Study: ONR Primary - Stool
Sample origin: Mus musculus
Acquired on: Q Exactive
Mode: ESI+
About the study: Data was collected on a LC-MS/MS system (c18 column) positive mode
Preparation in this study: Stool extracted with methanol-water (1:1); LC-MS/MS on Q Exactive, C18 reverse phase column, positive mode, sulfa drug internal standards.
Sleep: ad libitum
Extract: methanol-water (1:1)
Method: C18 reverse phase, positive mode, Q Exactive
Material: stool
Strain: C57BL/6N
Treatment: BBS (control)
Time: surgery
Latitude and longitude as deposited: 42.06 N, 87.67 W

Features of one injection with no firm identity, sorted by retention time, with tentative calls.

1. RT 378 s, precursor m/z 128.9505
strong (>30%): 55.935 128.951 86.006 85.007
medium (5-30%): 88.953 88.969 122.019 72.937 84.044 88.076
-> Likely inorganic or metal-containing ion. (p = 0.80)

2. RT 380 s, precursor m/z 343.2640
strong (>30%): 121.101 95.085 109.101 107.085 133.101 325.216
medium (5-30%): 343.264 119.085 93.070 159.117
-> Best ion formula, uncertain: C23H35O2+. (p = 0.69).
Structure candidates for C23H34O2 [M+H]+, most likely first: C=C1C=C2C(C)CC3C(CCC4(C)C3CCC4(O)C(C)=O)C2(C)CC1, p=0.07; C=C1C(=CC=C2CCCC3(C)C2CCC3C(C)C=O)CC(O)CC1C, p=0.06; C=CC1=CCC2C3CCC4CC(OC(C)=O)CCC4(C)C3CCC12C, p=0.04; none of these, p=0.83
Annotated peaks: 93.070: C7H9+; 95.085: C7H11+; 107.085: C8H11+; 109.101: C8H13+; 119.085: C9H11+; 121.101: C9H13+; 133.101: C10H13+; 159.117: C12H15+; 343.264: C23H35O2+ (precursor)

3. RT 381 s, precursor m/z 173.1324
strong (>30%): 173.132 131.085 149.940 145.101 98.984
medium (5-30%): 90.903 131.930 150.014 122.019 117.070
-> Ion formula C13H17+; adduct and structure open.

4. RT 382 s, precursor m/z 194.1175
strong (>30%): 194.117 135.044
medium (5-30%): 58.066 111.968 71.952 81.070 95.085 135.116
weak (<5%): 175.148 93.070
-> Likely formula C11H16NO2 ([M]+, ion C11H16NO2+). (p = 0.77).
Structure candidates for C11H16NO2 [M]+, most likely first: (4-carboxyphenyl)methyl-trimethylazanium, C[N+](C)(C)Cc1ccc(C(=O)O)cc1, p=0.48; (3-carboxyphenyl)methyl-trimethylazanium, C[N+](C)(C)Cc1cccc(C(=O)O)c1, p=0.03; none of these, p=0.49
Annotated peaks: 58.066: C3H8N+; 81.070: C6H9+; 93.070: C7H9+; 95.085: C7H11+; 135.044: C8H7O2+; 135.116: C10H15+; 194.117: C11H16NO2+ (precursor)

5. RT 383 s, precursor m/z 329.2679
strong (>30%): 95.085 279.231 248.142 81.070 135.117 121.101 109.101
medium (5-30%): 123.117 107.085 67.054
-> Likely formula C19H36O4 ([M+H]+, ion C19H37O4+). (p = 0.82).
Annotated peaks: 67.054: C5H7+; 81.070: C6H9+; 95.085: C7H11+; 107.085: C8H11+; 109.101: C8H13+; 121.101: C9H13+; 123.117: C9H15+; 135.117: C10H15+; 279.231: C18H31O2+

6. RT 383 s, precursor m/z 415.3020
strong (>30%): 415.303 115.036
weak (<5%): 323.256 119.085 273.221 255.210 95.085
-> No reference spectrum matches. Formula: undetermined.

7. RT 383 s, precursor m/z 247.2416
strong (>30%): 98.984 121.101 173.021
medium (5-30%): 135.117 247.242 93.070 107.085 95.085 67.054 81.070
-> Ion formula C18H31+; adduct and structure open. Some main peaks are unassigned, so the spectrum may be mixed.

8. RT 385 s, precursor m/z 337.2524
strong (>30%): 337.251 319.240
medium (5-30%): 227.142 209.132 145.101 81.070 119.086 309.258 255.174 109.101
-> Ion formula C24H33O+; adduct and structure open. Possibly formed in the source. (p = 0.96).
Annotated peaks: 81.070: C6H9+; 109.101: C8H13+; 119.086: C9H11+; 145.101: C11H13+; 209.132: C16H17+; 227.142: C16H19O+; 255.174: C18H23O+; 309.258: C23H33+; 337.251: C24H33O+ (precursor)

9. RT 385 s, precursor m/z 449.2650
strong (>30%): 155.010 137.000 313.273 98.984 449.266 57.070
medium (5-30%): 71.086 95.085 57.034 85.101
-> Best ion formula, uncertain: C22H42O7P+. This ion alone may not settle the call. (p = 0.68).
Annotated peaks: 57.034: C3H5O+; 57.070: C4H9+; 71.086: C5H11+; 85.101: C6H13+; 95.085: C7H11+; 98.984: H4O4P+; 137.000: C3H6O4P+; 155.010: C3H8O5P+; 313.273: C19H37O3+; 449.266: C22H42O7P+ (precursor)

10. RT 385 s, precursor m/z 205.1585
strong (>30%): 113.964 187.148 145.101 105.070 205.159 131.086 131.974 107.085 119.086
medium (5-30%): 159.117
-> Ion formula C14H21O+; adduct and structure open. (p = 1.00).
Annotated peaks: 105.070: C8H9+; 107.085: C8H11+; 119.086: C9H11+; 131.086: C10H11+; 145.101: C11H13+; 159.117: C12H15+; 187.148: C14H19+; 205.159: C14H21O+ (precursor)

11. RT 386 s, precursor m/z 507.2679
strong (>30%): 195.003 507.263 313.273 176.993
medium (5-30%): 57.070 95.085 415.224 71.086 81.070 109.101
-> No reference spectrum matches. Tentative formulas, best first: C22H45NaO9P+ (83% of fragment height). If right, neutral C22H45O9P, [M+Na]+. If C22H45NaO9P+: assigned ions: 313.273 C19H37O3+, 195.003 C3H9NaO6P+, 176.993 C3H7NaO5P+, 109.101 C8H13+, 95.085 C7H11+, 81.070 C6H9+, 71.086 C5H11+, 57.070 C4H9+.

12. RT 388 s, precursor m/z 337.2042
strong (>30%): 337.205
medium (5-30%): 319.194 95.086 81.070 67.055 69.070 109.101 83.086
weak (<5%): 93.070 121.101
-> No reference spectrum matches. Tentative formulas, best first: C16H33O5S+ (91% of fragment height). Neutral losses: H2O to 319.194. Low-mass fragments fit 121.101 C9H13+, 109.101 C8H13+, 95.086 C7H11+, 93.070 C7H9+, 83.086 C6H11+, 81.070 C6H9+, 69.070 C5H9+, 67.055 C5H7+.

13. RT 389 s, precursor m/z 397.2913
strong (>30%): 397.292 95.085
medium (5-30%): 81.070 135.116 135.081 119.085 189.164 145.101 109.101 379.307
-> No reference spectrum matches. Formula: undetermined. Low-mass fragments fit 145.101 C11H13+, 135.116 C10H15+, 135.081 C9H11O+, 119.085 C9H11+, 109.101 C8H13+, 95.085 C7H11+, 81.070 C6H9+.

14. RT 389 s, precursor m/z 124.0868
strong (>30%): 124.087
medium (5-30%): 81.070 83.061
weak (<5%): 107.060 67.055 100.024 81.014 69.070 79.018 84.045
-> Ion formula C6H10N3+; adduct and structure open.

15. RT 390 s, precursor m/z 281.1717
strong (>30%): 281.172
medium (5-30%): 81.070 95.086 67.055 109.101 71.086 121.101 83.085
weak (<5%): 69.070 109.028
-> Likely formula C14H26O4 ([M+Na]+, ion C14H26NaO4+). This scan alone may not settle the call. (p = 0.70).
Structure candidates for C14H26O4 [M+Na]+, most likely first: Tetradecanedioic acid, O=C(O)CCCCCCCCCCCCC(=O)O, p=0.14; none of these, p=0.86
Annotated peaks: 67.055: C5H7+; 69.070: C5H9+; 71.086: C5H11+; 81.070: C6H9+; 83.085: C6H11+; 95.086: C7H11+; 109.028: C6H5O2+; 109.101: C8H13+; 121.101: C9H13+; 281.172: C14H26NaO4+ (precursor)

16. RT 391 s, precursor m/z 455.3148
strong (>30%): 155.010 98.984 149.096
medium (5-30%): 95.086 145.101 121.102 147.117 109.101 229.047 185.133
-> Best ion formula, uncertain: C29H43O4+. Some main peaks are unassigned, so the spectrum may be mixed.

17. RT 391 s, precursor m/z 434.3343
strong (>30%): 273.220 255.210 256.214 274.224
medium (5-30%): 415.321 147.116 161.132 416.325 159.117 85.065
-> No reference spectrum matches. Formula: undetermined. Neutral losses: H2O to 416.325. Low-mass fragments fit 161.132 C12H17+, 159.117 C12H15+, 147.116 C11H15+, 85.065 C5H9O+.

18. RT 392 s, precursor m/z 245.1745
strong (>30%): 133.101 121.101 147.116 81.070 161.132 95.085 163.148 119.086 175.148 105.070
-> Likely formula C13H24O4 ([M+H]+, ion C13H25O4+). (p = 0.74).
Annotated peaks: 81.070: C6H9+; 95.085: C7H11+; 105.070: C8H9+; 119.086: C9H11+; 121.101: C9H13+; 133.101: C10H13+; 147.116: C11H15+; 161.132: C12H17+; 163.148: C12H19+

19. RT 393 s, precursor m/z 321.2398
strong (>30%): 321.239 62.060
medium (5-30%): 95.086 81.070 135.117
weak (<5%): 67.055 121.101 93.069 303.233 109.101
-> Best ion formula, uncertain: C18H34NaO3+. This ion alone may not settle the call.

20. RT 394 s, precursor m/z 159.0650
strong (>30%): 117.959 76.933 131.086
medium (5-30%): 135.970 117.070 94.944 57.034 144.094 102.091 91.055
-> Likely inorganic or metal-containing ion. This scan alone may not settle the call. (p = 0.78)

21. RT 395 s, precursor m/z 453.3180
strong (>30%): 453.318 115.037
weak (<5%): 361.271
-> Likely formula C24H46O6 ([M+Na]+, ion C24H46NaO6+). (p = 0.99).
Annotated peaks: 115.037: C3H8NaO3+; 361.271: C21H38NaO3+; 453.318: C24H46NaO6+ (precursor)

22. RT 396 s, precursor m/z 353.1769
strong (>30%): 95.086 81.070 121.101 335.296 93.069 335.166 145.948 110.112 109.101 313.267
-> Best ion formula, uncertain: C20H22FN4O+. This scan alone may not settle the call. (p = 0.86).
Annotated peaks: 81.070: C6H9+; 93.069: C7H9+; 95.086: C7H11+; 109.101: C8H13+; 121.101: C9H13+; 335.166: C20H20FN4+

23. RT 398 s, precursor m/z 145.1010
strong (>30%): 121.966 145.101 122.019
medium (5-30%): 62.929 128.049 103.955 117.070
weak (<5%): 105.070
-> Best ion formula, uncertain: C11H13+. Possibly formed in the source. Some main peaks are unassigned, so the spectrum may be mixed.

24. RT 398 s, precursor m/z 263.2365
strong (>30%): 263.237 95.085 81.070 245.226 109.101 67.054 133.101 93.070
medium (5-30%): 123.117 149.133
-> Ion formula C18H31O+; adduct and structure open. Likely class: Fatty Acyls. (p = 1.00).
Annotated peaks: 67.054: C5H7+; 81.070: C6H9+; 93.070: C7H9+; 95.085: C7H11+; 109.101: C8H13+; 123.117: C9H15+; 133.101: C10H13+; 149.133: C11H17+; 245.226: C18H29+; 263.237: C18H31O+ (precursor)

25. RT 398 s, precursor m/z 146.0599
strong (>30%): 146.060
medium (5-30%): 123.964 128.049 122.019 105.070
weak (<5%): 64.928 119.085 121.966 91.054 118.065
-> Ion formula C9H8NO+; adduct and structure open.

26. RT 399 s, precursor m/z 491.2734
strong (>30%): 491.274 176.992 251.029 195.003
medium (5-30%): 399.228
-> Likely the lipid LPG O-16:1 (C22H45O8P, [M+Na]+). (p = 0.70).
Annotated peaks: 176.992: C3H7NaO5P+; 195.003: C3H9NaO6P+; 251.029: C6H13NaO7P+; 491.274: C22H45NaO8P+ (precursor)

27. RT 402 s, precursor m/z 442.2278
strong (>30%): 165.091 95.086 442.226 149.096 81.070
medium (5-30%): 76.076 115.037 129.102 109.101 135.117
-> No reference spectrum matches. Formula: undetermined. Low-mass fragments fit 149.096 C10H13O+, 135.117 C10H15+, 109.101 C8H13+, 95.086 C7H11+, 81.070 C6H9+, 76.076 C3H10NO+.

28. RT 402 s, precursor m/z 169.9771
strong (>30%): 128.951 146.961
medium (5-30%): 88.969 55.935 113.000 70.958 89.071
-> Likely inorganic or metal-containing ion. (p = 0.80)

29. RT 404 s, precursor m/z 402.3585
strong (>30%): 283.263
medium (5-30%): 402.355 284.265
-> [M]+ of C23H48NO4; a weak lead is 2-hexadecanoyloxyethyl-bis(2-hydroxyethyl)-methylazanium, CCCCCCCCCCCCCCCC(=O)OCC[N+](C)(CCO)CCO or something close to it. (p = 0.69).
Structure candidates, most likely first: 2-hexadecanoyloxyethyl-bis(2-hydroxyethyl)-methylazanium, CCCCCCCCCCCCCCCC(=O)OCC[N+](C)(CCO)CCO as [M]+, p=0.69; 2-[2-[2-(methylamino)ethoxy]ethoxy]ethyl hexadecanoate, CCCCCCCCCCCCCCCC(=O)OCCOCCOCCNC as [M+H]+, p=0.05; none of these, p=0.26
Annotated peaks: 283.263: C18H35O2+; 402.355: C23H48NO4+ (precursor)

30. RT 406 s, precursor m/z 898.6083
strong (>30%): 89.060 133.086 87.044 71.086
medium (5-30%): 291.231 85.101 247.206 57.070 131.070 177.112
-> [M+NH4]+ of C45H84O16; a weak lead is CCCCCCCCCc1ccc(OCCOCCOCCOCCOCCOCCOCCOCCOCCOCCOCCOCCOCCOCCOCCO)cc1 or something close to it. (p = 0.52).
Structure candidates for C45H84O16 [M+NH4]+, most likely first: CCCCCCCCCc1ccc(OCCOCCOCCOCCOCCOCCOCCOCCOCCOCCOCCOCCOCCOCCOCCO)cc1, p=0.39; CCC(C)CCC(CC)c1ccc(OCCOCCOCCOCCOCCOCCOCCOCCOCCOCCOCCOCCOCCOCCOCCO)cc1, p=0.04; none of these, p=0.57
Annotated peaks: 57.070: C4H9+; 71.086: C5H11+; 85.101: C6H13+; 87.044: C4H7O2+; 89.060: C4H9O2+; 131.070: C6H11O3+; 133.086: C6H13O3+; 177.112: C8H17O4+; 247.206: C17H27O+; 291.231: C19H31O2+

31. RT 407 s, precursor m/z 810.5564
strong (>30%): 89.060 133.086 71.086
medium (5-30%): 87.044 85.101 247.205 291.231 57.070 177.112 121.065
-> [M+NH4]+ of C41H76O14; a weak lead is CCCCCCCCCc1ccc(OCCOCCOCCOCCOCCOCCOCCOCCOCCOCCOCCOCCOCCO)cc1 or something close to it. (p = 0.52).
Structure candidates for C41H76O14 [M+NH4]+, most likely first: CCCCCCCCCc1ccc(OCCOCCOCCOCCOCCOCCOCCOCCOCCOCCOCCOCCOCCO)cc1, p=0.23; CCCCCCC(C)(C)c1ccc(OCCOCCOCCOCCOCCOCCOCCOCCOCCOCCOCCOCCOCCO)cc1, p=0.05; CCC(C)CCC(CC)c1ccc(OCCOCCOCCOCCOCCOCCOCCOCCOCCOCCOCCOCCOCCO)cc1, p=0.05; CCCCCC(C)(CC)c1ccc(OCCOCCOCCOCCOCCOCCOCCOCCOCCOCCOCCOCCOCCO)cc1, p=0.03; none of these, p=0.64
Annotated peaks: 57.070: C4H9+; 71.086: C5H11+; 85.101: C6H13+; 87.044: C4H7O2+; 89.060: C4H9O2+; 121.065: C8H9O+; 133.086: C6H13O3+; 177.112: C8H17O4+; 247.205: C17H27O+; 291.231: C19H31O2+

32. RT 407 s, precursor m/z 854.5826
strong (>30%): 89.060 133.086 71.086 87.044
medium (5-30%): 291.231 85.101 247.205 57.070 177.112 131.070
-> [M+NH4]+ of C43H80O15; a weak lead is CCCCCCCCCc1ccc(OCCOCCOCCOCCOCCOCCOCCOCCOCCOCCOCCOCCOCCOCCO)cc1 or something close to it. Likely class: Phenol ethers. (p = 0.52).
Structure candidates for C43H80O15 [M+NH4]+, most likely first: CCCCCCCCCc1ccc(OCCOCCOCCOCCOCCOCCOCCOCCOCCOCCOCCOCCOCCOCCO)cc1, p=0.33; CCC(C)CCC(CC)c1ccc(OCCOCCOCCOCCOCCOCCOCCOCCOCCOCCOCCOCCOCCOCCO)cc1, p=0.06; CCCCCCC(C)(C)c1ccc(OCCOCCOCCOCCOCCOCCOCCOCCOCCOCCOCCOCCOCCOCCO)cc1, p=0.04; none of these, p=0.57
Annotated peaks: 57.070: C4H9+; 71.086: C5H11+; 85.101: C6H13+; 87.044: C4H7O2+; 89.060: C4H9O2+; 131.070: C6H11O3+; 133.086: C6H13O3+; 177.112: C8H17O4+; 247.205: C17H27O+; 291.231: C19H31O2+

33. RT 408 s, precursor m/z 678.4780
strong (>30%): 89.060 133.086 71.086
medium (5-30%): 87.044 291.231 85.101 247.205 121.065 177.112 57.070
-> [M+NH4]+ of C35H64O11; a weak lead is CC(C)CCCCCCc1ccc(OCCOCCOCCOCCOCCOCCOCCOCCOCCOCCO)cc1 or something close to it. Likely class: Phenol ethers. (p = 0.52).
Structure candidates for C35H64O11 [M+NH4]+, most likely first: CCCCCCCCCc1ccc(OCCOCCOCCOCCOCCOCCOCCOCCOCCOCCO)cc1, p=0.29; CCCCCCC(C)(C)c1ccc(OCCOCCOCCOCCOCCOCCOCCOCCOCCOCCO)cc1, p=0.14; CC(C)C(C)CC(C)(C)c1ccc(OCCOCCOCCOCCOCCOCCOCCOCCOCCOCCO)cc1, p=0.06; CC(C)CCCCCCc1ccc(OCCOCCOCCOCCOCCOCCOCCOCCOCCOCCO)cc1, p=0.03; none of these, p=0.48
Annotated peaks: 57.070: C4H9+; 71.086: C5H11+; 85.101: C6H13+; 87.044: C4H7O2+; 89.060: C4H9O2+; 121.065: C8H9O+; 133.086: C6H13O3+; 177.112: C8H17O4+; 247.205: C17H27O+; 291.231: C19H31O2+

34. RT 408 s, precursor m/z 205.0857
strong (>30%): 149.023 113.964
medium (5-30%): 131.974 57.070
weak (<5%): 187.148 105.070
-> Likely Monobutyl phthalate, CCCCOC(=O)c1ccccc1C(=O)O (C12H14O4, [M+H-H2O]+). Likely class: Benzene and substituted derivatives. (p = 0.74).
Structure candidates for C12H14O4 [M+H-H2O]+, most likely first: Monobutyl phthalate, CCCCOC(=O)c1ccccc1C(=O)O, p=0.74; none of these, p=0.26
Annotated peaks: 57.070: C4H9+ (piece *CCCC); 105.070: C8H9+; 149.023: C8H5O3+ (piece *C(=O)c1ccccc1C(=O)O)
